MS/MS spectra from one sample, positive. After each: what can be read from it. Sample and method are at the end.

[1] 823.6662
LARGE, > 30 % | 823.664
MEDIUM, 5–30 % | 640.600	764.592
Lipid SM 41:1;O2 (C46H93N2O6P, [M+Na]+); chains and positions are not fixed. Retention time: 8.3 min.
Peak formulas, by exact mass: 764.592: C43H84NNaO6P+; 823.664: C46H93N2NaO6P+ precursor

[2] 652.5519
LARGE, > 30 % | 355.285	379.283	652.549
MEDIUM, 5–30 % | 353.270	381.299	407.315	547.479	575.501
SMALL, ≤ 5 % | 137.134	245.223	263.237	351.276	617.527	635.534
Tentative composition C39H74NO6+. Retention time: 8.0 min.
Peak formulas, by exact mass: 263.237: C18H31O+; 353.270: C21H37O4+; 355.285: C21H39O4+; 379.283: C23H39O4+; 381.299: C23H41O4+; 407.315: C25H43O4+; 575.501: C37H67O4+; 652.549: C39H74NO6+ precursor

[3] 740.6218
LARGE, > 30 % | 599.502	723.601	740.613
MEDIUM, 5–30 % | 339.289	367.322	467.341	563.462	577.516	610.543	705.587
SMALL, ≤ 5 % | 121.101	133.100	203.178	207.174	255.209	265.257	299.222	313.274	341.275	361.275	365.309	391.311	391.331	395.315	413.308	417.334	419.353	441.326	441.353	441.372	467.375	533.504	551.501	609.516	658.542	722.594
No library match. No formula scored well. Mass differences fit NH3 to 723.601, H2O + NH3 to 705.587. Retention time: 8.2 min.

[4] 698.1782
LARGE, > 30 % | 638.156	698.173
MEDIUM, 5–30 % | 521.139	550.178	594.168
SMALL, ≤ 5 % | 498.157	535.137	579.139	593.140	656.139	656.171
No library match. Candidate ion formulas, none certain: C26H36NO21+ (95% of fragment height). Retention time: 8.2 min.

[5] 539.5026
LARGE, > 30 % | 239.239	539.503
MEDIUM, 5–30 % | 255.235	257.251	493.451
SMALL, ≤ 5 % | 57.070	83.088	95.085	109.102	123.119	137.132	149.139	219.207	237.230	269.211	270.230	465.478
Tentative composition C34H67O4+. Retention time: 8.3 min.
Peak formulas, by exact mass: 57.070: C4H9+; 109.102: C8H13+; 239.239: C16H31O+; 539.503: C34H67O4+ precursor

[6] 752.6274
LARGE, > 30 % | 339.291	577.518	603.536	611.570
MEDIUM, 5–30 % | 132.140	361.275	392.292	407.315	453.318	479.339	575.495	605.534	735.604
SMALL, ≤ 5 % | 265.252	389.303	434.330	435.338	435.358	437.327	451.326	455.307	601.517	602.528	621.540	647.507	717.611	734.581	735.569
Tentative composition C47H82N3O4+. Retention time: 8.0 min.
Peak formulas, by exact mass: 339.291: C21H39O3+; 361.275: C23H37O3+; 392.292: C22H38N3O3+; 407.315: C25H43O4+; 479.339: C31H45NO3+•; 575.495: C39H63N2O+; 577.518: C37H69O4+; 603.536: C39H71O4+; 605.534: C42H69O2+; 611.570: C37H75N2O4+; 735.604: C47H79N2O4+

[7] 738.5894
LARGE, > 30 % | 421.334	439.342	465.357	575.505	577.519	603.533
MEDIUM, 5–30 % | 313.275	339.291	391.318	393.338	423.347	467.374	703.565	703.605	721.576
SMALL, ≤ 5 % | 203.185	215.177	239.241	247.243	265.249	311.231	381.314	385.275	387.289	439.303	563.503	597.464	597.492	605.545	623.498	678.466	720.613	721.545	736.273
Tentative composition C43H80NO8+. Retention time: 8.1 min.
Peak formulas, by exact mass: 313.275: C19H37O3+; 339.291: C21H39O3+; 381.314: C27H41O+; 393.338: C25H45O3+; 421.334: C26H45O4+; 423.347: C26H47O4+; 439.342: C26H47O5+; 465.357: C28H49O5+; 467.374: C28H51O5+; 575.505: C37H67O4+; 577.519: C37H69O4+; 603.533: C39H71O4+

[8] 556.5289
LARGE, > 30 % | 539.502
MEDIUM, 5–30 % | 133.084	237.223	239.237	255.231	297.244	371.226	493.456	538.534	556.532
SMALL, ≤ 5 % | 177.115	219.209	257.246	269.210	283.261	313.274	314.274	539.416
Tentative composition C34H70NO4+. Retention time: 8.3 min.
Peak formulas, by exact mass: 237.223: C16H29O+; 239.237: C16H31O+; 255.231: C16H31O2+; 269.210: C16H29O3+; 297.244: C18H33O3+; 539.502: C34H67O4+; 556.532: C34H70NO4+ precursor
Ranked candidates for C34H66O4 [M+NH4]+: 0.13 CCCCCCCCCCCCCCCC(=O)OCCCCCCCCCCCCCCCC(=O)OCC (in silico); 0.03 16-octadecanoyloxyhexadecanoic acid, CCCCCCCCCCCCCCCCCC(=O)OCCCCCCCCCCCCCCCC(=O)O; 0.84 other

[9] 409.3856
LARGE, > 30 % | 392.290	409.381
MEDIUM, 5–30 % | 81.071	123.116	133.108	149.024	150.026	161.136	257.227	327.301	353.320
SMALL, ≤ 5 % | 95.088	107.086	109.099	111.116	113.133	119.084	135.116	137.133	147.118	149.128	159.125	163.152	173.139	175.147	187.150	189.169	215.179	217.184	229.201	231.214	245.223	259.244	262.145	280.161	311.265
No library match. No formula scored well. By mass alone: 173.139 C7H17N4O+, 149.128 C6H17N2O2+, 147.118 C11H15+, 137.133 C10H17+, 113.133 C8H17+, 111.116 C8H15+, 107.086 C8H11+, 81.071 C6H9+. Retention time: 8.2 min.

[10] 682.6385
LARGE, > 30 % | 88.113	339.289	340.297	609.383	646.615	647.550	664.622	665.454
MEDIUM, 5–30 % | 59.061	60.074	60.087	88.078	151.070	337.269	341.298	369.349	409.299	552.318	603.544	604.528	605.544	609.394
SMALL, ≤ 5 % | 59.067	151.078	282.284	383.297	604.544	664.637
Tentative composition C42H84NO5+. This scan alone may not settle the call. Retention time: 8.0 min.

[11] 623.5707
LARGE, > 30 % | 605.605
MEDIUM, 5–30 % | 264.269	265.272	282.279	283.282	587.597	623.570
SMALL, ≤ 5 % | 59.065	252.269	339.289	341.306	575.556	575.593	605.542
The ion is C38H75N2O4+. This ion alone may not settle the call. Much of the strong signal is not assigned to this ion. Retention time: 8.4 min.

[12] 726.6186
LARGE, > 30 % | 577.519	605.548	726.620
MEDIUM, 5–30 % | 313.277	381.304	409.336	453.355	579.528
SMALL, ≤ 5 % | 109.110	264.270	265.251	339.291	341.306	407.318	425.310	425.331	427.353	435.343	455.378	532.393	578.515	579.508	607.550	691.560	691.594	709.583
Tentative composition C43H84NO7+. Retention time: 8.3 min.
Peak formulas, by exact mass: 339.291: C21H39O3+; 341.306: C21H41O3+; 453.355: C27H49O5+; 577.519: C37H69O4+; 578.515: C36H68NO4+; 605.548: C39H73O4+; 726.620: C43H84NO7+ precursor

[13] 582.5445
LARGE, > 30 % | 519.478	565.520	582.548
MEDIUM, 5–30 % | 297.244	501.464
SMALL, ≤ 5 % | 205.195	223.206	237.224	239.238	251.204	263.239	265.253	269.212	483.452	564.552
[M+NH4]+ of C36H68O4; a weak lead is 18-octadecanoyloxyoctadec-9-enoic acid, CCCCCCCCCCCCCCCCCC(=O)OCCCCCCCCC=CCCCCCCCC(=O)O or something close to it. Class: Fatty Acyls. Retention time: 8.4 min.
Peak formulas, by exact mass: 297.244: C18H33O3+; 501.464: C34H61O2+; 519.478: C34H63O3+; 565.520: C36H69O4+; 582.548: C36H72NO4+ precursor

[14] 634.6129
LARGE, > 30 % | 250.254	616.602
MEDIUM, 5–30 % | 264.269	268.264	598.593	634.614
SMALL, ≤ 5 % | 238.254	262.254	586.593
Ion C41H80NO3+, likely [M+H]+ of C41H79NO3; structure open. Class: Sphingolipids. Retention time: 8.2 min.
Peak formulas, by exact mass: 238.254: C16H32N+; 250.254: C17H32N+; 264.269: C18H34N+; 268.264: C17H34NO+; 598.593: C41H76NO+; 616.602: C41H78NO2+; 634.614: C41H80NO3+ precursor

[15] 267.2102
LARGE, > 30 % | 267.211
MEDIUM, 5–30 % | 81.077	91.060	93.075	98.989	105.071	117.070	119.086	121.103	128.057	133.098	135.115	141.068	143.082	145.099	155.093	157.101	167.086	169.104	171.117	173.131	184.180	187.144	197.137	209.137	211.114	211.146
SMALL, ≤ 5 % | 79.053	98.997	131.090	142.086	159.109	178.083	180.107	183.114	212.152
Tentative composition C20H27+. Retention time: 8.3 min.

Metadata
Run type: pooled QC
Method: positive mode
Data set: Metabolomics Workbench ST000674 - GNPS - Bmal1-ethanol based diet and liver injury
Tags: Metabolomics Workbench, ST000674, MS analysis
Repository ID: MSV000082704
